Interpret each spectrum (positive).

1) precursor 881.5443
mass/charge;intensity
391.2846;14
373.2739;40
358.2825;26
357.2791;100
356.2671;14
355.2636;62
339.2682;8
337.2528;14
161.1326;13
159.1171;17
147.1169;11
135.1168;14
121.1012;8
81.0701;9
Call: Small ions: 161.1326 C12H17+, 159.1171 C12H15+, 147.1169 C11H15+, 135.1168 C10H15+, 81.0701 C6H9+. RT = 4.0 min

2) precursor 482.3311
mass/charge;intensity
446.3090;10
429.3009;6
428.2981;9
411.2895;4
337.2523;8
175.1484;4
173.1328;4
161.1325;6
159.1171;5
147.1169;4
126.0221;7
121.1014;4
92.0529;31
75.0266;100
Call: Tentatively CSCCNC(=O)CCC(C)C1CCC2C3C(O)C(O)C4CC(O)CCC4(C)C3CCC12C (C27H47NO4S, [M+H]+). RT = 4.0 min.
Structure candidates for C27H47NO4S [M+H]+, most likely first: CSCCNC(=O)CCC(C)C1CCC2C3C(O)C(O)C4CC(O)CCC4(C)C3CCC12C 0.56; CSCCNC(=O)CCC(C)C1CCC2C3C(O)CC4CC(O)CCC4(C)C3CC(O)C12C 0.17; none of these 0.27
Peak formulas, by exact mass: 446.3090 C27H44NO2S+ loss of 2 H2O; 429.3009 C24H45O4S+ loss of C3H3N; 428.2981 C27H42NOS+ loss of 3 H2O; 337.2523 C24H33O+ loss of C3H15NO3S; 161.1325 C12H17+; 159.1171 C12H15+; 126.0221 C2H8NO3S+; 92.0529 C3H10NS+; 75.0266 C3H7S+

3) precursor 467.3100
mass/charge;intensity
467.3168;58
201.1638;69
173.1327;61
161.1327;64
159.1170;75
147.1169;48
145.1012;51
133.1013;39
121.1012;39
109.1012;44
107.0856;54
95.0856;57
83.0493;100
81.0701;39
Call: Small ions: 173.1327 C13H17+, 161.1327 C12H17+, 159.1170 C12H15+, 147.1169 C11H15+, 145.1012 C11H13+, 133.1013 C10H13+, 109.1012 C8H13+, 107.0856 C8H11+, 95.0856 C7H11+, 81.0701 C6H9+. Formula candidates: C25H43N2O6+ (96% of fragment height). RT = 4.1 min

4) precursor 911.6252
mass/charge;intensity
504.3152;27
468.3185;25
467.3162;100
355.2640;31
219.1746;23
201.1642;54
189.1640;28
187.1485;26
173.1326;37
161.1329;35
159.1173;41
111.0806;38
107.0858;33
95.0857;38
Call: Small ions: 173.1326 C13H17+, 161.1329 C12H17+, 159.1173 C12H15+, 107.0858 C8H11+, 95.0857 C7H11+. RT = 4.1 min

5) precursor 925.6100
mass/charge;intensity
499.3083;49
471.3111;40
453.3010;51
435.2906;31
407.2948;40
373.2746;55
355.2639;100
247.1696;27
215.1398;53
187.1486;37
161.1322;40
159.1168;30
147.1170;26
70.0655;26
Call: Small ions: 161.1322 C12H17+, 159.1168 C12H15+, 147.1170 C11H15+, 70.0655 C4H8N+. RT = 4.1 min

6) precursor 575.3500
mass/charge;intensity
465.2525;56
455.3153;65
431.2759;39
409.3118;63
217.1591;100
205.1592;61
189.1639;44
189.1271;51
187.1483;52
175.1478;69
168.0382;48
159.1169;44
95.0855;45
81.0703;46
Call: Small ions: 159.1169 C12H15+, 95.0855 C7H11+, 81.0703 C6H9+. RT = 4.1 min

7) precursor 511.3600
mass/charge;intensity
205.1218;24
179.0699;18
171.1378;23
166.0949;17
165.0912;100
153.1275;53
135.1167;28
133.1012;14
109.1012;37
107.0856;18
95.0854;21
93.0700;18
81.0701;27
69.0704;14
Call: Likely formula C29H50O7 ([M+H]+, ion C29H51O7+). RT = 4.1 min.
Structure candidates for C29H50O7 [M+H]+, most likely first: CC1=C(C)C(=O)C(CCC(C)(O)CCCC(C)(O)CCCC(C)(O)CCC(O)C(C)(C)O)=C(C)C1=O (in silico) 0.12; none of these 0.88
Peak formulas, by exact mass: 205.1218 C13H17O2+; 179.0699 C10H11O3+; 171.1378 C10H19O2+; 165.0912 C10H13O2+; 153.1275 C10H17O+; 135.1167 C10H15+; 133.1012 C10H13+; 109.1012 C8H13+; 107.0856 C8H11+; 95.0854 C7H11+; 93.0700 C7H9+; 81.0701 C6H9+; 69.0704 C5H9+

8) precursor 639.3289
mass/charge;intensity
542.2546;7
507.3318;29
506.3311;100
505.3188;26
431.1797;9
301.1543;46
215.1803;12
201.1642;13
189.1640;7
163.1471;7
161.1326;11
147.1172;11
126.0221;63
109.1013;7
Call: Small ions: 161.1326 C12H17+, 147.1172 C11H15+, 109.1013 C8H13+. RT = 4.1 min

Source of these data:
Source: Mus musculus
Acquired on: Q Exactive
Preparation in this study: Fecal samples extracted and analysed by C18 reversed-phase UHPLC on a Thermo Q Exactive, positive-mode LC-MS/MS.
Run details: latitude and longitude as deposited: 42.06 N, 87.67 W; treatment: control (no sleep disruption); strain: C57BL/6N; time: day 4 of sleep disruption; method: C18 RP UHPLC, Q Exactive, positive mode; material: feces; medium: high-fat diet
Title: ONR MouseStudy
